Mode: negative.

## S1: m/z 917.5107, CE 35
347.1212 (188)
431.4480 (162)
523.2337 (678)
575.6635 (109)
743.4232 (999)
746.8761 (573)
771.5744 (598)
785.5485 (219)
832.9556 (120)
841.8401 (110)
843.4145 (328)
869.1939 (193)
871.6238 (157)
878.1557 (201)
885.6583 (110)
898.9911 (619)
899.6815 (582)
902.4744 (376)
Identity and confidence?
Tentative composition C46H77O18-. A better scan would help confirm this. Some main peaks are unassigned, so the spectrum may be mixed. RT 96.9 min.

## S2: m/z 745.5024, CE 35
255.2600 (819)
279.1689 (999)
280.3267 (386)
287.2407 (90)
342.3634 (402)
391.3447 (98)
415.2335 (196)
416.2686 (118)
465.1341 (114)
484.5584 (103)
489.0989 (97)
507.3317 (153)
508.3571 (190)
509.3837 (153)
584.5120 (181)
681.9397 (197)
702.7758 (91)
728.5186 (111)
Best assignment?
Tentative composition C40H74O10P-. Some main peaks are unassigned, so the spectrum may be mixed. RT 97.2 min.

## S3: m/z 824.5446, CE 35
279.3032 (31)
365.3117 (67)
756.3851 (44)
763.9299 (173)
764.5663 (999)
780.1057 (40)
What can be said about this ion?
Tentative composition C45H79NO10P-. RT 97.2 min.

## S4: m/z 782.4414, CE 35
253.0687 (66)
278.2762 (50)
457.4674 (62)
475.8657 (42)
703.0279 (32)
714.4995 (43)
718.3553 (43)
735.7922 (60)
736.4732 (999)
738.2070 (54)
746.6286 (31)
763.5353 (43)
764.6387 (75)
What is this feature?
Tentative composition C41H65O14-. The selected precursor is its M+1 isotope peak. RT 97.3 min.

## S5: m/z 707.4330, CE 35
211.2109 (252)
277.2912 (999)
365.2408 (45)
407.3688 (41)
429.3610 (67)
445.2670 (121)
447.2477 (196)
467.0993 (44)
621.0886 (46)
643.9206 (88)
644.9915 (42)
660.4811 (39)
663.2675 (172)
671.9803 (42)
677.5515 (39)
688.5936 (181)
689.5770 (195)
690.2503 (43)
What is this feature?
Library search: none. Tentative formulas, best first: C34H63N2O13- (score 0.12, explains 36%). RT 98.9 min.

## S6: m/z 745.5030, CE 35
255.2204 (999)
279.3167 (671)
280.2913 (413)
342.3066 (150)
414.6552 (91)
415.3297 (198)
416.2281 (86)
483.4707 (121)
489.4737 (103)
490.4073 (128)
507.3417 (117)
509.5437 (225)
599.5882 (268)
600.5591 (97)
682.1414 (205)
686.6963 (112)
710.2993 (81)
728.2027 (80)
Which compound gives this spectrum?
Tentative composition C40H74O10P-. Another ion of the same compound would help confirm this. Some main peaks are unassigned, so the spectrum may be mixed. RT 98.9 min.

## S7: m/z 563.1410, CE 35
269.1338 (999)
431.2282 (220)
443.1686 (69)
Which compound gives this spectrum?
Likely formula C26H28O14 ([M-H]-, ion C26H27O14-). A better scan would help confirm this. RT 99.6 min.
Ranked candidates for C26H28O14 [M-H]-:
0.17 Apiin, O=c1cc(-c2ccc(O)cc2)oc2cc(OC3OC(CO)C(O)C(O)C3OC3OCC(O)(CO)C3O)cc(O)c12
0.04 O=c1cc(-c2ccc(O)cc2)oc2cc(OC3OC(CO)C(OC4OCC(O)(CO)C4O)C(O)C3O)cc(O)c12
0.03 O=c1cc(-c2ccc(OC3OC(CO)C(OC4OC(CO)C(O)C4O)C(O)C3O)cc2)oc2cc(O)cc(O)c12
0.76 none of these
Fragment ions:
269.1338 C21H17-

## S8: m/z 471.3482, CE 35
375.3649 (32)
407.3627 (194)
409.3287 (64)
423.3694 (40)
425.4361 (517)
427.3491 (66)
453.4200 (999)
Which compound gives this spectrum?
Tentative composition C30H47O4-. Some main peaks are unassigned, so the spectrum may be mixed. RT 102.6 min.

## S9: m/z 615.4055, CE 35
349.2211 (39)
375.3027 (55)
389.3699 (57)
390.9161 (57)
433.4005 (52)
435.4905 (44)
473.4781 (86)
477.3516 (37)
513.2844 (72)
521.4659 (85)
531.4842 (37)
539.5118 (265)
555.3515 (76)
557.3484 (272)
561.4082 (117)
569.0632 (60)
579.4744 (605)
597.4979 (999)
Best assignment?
Tentative composition C40H55O5-. Another ion of the same compound would help confirm this. Some main peaks are unassigned, so the spectrum may be mixed. RT 103.7 min.

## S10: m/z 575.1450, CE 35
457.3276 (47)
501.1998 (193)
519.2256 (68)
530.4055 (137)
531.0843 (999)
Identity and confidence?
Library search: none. Tentative formulas, best first: C24H33O12P2- (score 0.43, explains 51%). RT 105.1 min.

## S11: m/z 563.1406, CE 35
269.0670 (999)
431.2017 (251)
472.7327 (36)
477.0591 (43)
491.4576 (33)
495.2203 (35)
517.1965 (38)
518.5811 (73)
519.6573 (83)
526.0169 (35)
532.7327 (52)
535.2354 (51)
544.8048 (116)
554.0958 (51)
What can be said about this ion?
Tentative composition C26H27O14-. RT 105.3 min.
Ranked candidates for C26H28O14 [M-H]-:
0.09 Schaftoside, O=c1cc(-c2ccc(O)cc2)oc2c(C3OCC(O)C(O)C3O)c(O)c(C3OC(CO)C(O)C(O)C3O)c(O)c12
0.03 Apiin, O=c1cc(-c2ccc(O)cc2)oc2cc(OC3OC(CO)C(O)C(O)C3OC3OCC(O)(CO)C3O)cc(O)c12
0.88 none of these
Fragment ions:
269.0670 C12H13O7-

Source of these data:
Listed for the study as a whole: Petroselinum crispum, blank sample
Mass spectrometer: LTQ-FT (Thermo Fisher Scientific)
Sample: organism: Petroselinum crispum; cultivar: Paramount; tissue: shoot; treatment: greenhouse grown, 34S labeled
Dataset: LC-MS analysis of parsley
